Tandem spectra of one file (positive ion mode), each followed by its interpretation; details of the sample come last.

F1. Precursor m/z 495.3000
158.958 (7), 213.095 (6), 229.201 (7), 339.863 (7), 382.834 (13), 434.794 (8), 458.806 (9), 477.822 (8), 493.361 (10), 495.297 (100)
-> The ion is C29H45NaO3P+. This ion alone may not settle the call. Elutes at 502 s.

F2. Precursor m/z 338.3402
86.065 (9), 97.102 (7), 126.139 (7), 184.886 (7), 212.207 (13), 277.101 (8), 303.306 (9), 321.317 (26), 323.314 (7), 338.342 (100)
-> The ion is C22H44NO+. This scan alone may not settle the call. Elutes at 503 s.

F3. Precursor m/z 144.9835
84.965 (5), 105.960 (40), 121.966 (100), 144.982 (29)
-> Ion formula probably C5H2N2NaS+. Some main peaks are unassigned, so the spectrum may be mixed. Elutes at 503 s.

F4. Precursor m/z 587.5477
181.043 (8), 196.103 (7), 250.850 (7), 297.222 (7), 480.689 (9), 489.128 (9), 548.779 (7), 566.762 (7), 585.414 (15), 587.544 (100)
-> The ion is C36H72N2NaO2+. This ion alone may not settle the call. Elutes at 511 s.

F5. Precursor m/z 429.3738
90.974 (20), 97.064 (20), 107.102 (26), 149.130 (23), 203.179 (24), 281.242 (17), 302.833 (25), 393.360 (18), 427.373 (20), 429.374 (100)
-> Ion formula probably C29H49O2+. This scan alone may not settle the call. Some main peaks are unassigned, so the spectrum may be mixed. Elutes at 515 s.

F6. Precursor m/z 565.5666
281.292 (18), 282.280 (67, C18H36NO+), 283.281 (22), 284.827 (20), 309.324 (22, C20H41N2+), 310.313 (100, C20H40NO+), 311.310 (20), 481.777 (15), 499.792 (15), 565.567 (75, precursor)
-> Ion formula probably C36H73N2O2+. Confidence 0.58. Elutes at 516 s.
Candidates for C36H72N2O2 [M+H]+, with the chance of each: N-[2-(hexadecanoylamino)ethyl]octadecanamide, CCCCCCCCCCCCCCCCCC(=O)NCCNC(=O)CCCCCCCCCCCCCCC, p=0.37; other, p=0.63

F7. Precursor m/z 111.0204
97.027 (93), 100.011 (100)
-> Ion formula probably C2H8O3P+. This scan alone may not settle the call. Elutes at 528 s.

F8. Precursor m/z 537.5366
148.072 (14), 281.300 (24), 282.278 (100, C18H36NO+), 283.283 (45), 299.308 (56, C18H39N2O+), 449.783 (11), 476.759 (10), 490.696 (12), 520.744 (10), 537.535 (72, precursor)
-> Ion formula probably C34H69N2O2+. Confidence 0.82. Elutes at 531 s.
Candidates for C34H68N2O2 [M+H]+, with the chance of each: N-[2-(hexadecanoylamino)ethyl]hexadecanamide, CCCCCCCCCCCCCCCC(=O)NCCNC(=O)CCCCCCCCCCCCCCC, p=0.19; 2-hexyl-N-[2-(2-hexyldecanoylamino)ethyl]decanamide, CCCCCCCCC(CCCCCC)C(=O)NCCNC(=O)C(CCCCCC)CCCCCCCC, p=0.03; other, p=0.78

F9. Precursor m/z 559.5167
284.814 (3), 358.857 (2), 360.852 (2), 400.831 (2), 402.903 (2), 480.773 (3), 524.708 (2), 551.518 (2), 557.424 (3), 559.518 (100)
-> The ion is C34H68N2NaO2+. This ion alone may not settle the call. Elutes at 532 s.

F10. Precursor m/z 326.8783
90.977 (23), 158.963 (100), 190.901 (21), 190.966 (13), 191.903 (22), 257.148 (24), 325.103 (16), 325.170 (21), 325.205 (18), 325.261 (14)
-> Probably not a sample metabolite as such: salt cluster ion, C2H4O4Cl2F3Na3K+. This scan alone may not settle the call. Confidence 0.93. Elutes at 537 s.

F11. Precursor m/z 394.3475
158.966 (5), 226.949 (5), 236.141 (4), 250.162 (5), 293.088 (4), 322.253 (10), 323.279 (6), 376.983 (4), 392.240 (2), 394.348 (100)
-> Ion formula probably C28H44N+. This scan alone may not settle the call. Elutes at 538 s.

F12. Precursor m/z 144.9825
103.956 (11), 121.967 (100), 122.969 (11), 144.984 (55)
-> The ion is C5H2N2NaS+. This scan alone may not settle the call. Some main peaks are unassigned, so the spectrum may be mixed. Elutes at 538 s.

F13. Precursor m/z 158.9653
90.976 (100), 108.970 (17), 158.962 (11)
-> Probably not a sample metabolite as such: salt cluster ion, C2H2O4Na3+. This scan alone may not settle the call. Confidence 0.95. Elutes at 541 s.

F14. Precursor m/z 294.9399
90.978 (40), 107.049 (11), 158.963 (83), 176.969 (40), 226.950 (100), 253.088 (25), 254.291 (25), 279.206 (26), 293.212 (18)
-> Reads as inorganic or metal-containing ion. Confidence 0.80. Elutes at 549 s.

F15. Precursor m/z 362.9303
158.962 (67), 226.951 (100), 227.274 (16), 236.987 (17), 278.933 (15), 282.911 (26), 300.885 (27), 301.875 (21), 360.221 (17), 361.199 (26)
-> Reads as inorganic or metal-containing ion. This scan alone may not settle the call. Confidence 0.60. Elutes at 550 s.

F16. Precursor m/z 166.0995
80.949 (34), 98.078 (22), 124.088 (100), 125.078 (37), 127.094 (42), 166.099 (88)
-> Ion formula probably C8H12N3O+. This scan alone may not settle the call. Elutes at 552 s.

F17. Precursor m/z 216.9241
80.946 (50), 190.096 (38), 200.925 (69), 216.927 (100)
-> Probably not a sample metabolite as such: salt cluster ion, C2H2O4ClNa4+. This scan alone may not settle the call. Confidence 0.95. Elutes at 559 s.

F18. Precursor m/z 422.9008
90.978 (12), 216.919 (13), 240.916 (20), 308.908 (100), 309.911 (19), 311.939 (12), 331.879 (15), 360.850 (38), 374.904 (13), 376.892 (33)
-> Reads as inorganic or metal-containing ion. This scan alone may not settle the call. Confidence 0.73. Elutes at 559 s.

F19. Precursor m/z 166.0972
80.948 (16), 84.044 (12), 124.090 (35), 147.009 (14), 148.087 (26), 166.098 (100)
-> The ion is C8H12N3O+. This scan alone may not settle the call. Elutes at 560 s.

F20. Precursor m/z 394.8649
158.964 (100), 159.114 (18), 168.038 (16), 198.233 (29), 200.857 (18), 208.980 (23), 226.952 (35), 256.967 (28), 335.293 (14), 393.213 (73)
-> Probably not a sample metabolite as such: salt cluster ion, C3H7O8Cl2Na5K+. This scan alone may not settle the call. Confidence 0.94. Elutes at 563 s.

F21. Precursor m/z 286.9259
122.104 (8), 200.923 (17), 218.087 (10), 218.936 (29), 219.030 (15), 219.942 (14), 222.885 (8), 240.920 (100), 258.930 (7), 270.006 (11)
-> Reads as inorganic or metal-containing ion. Confidence 0.80. Elutes at 565 s.

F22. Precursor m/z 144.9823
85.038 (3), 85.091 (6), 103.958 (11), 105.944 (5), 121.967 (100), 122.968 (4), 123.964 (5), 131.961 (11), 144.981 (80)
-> Reads as inorganic or metal-containing ion. Confidence 0.80. Elutes at 568 s.

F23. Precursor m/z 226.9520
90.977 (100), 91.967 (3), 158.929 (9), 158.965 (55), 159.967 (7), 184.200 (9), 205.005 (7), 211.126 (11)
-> Probably not a sample metabolite as such: salt cluster ion, C3H3O6Na4+. Confidence 0.97. Elutes at 569 s.

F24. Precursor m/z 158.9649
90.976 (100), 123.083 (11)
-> Probably not a sample metabolite as such: salt cluster ion, C2H2O4Na3+. This scan alone may not settle the call. Confidence 0.94. Elutes at 572 s.

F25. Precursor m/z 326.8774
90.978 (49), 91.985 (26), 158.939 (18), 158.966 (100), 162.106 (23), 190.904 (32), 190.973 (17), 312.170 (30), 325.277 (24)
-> Reads as inorganic or metal-containing ion. This scan alone may not settle the call. Confidence 0.73. Elutes at 573 s.

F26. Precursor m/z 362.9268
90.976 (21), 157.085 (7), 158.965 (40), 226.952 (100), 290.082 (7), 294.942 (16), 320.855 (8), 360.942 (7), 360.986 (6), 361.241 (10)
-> Reads as inorganic or metal-containing ion. Confidence 0.80. Elutes at 585 s.

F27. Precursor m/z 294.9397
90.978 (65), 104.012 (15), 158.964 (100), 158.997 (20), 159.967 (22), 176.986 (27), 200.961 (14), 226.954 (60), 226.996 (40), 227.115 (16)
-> Probably not a sample metabolite as such: salt cluster ion, C4O4F6Na3+. Confidence 0.97. Elutes at 586 s.

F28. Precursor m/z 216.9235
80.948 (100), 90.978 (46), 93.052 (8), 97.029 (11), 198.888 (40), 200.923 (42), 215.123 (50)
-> Probably not a sample metabolite as such: salt cluster ion, C2H2O4ClNa4+. This scan alone may not settle the call. Confidence 0.95. Elutes at 594 s.

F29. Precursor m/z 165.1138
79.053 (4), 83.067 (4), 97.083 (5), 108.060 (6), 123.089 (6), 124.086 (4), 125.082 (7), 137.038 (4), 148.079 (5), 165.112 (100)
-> Ion formula probably C8H13N4+. This scan alone may not settle the call. Elutes at 597 s.

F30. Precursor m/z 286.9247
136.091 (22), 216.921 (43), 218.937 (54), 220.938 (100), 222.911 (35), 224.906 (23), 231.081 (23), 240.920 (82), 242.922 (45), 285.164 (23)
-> Reads as inorganic or metal-containing ion. This scan alone may not settle the call. Confidence 0.76. Elutes at 597 s.

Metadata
Sample origin: Homo sapiens
Instrument: maXis
Clinical group: healthy
Material: facial skin swab
Method: C18 reverse phase, ESI positive, maXis
Extract: ethanol-water 1:1
Data set: Shiseido skin samples
Repository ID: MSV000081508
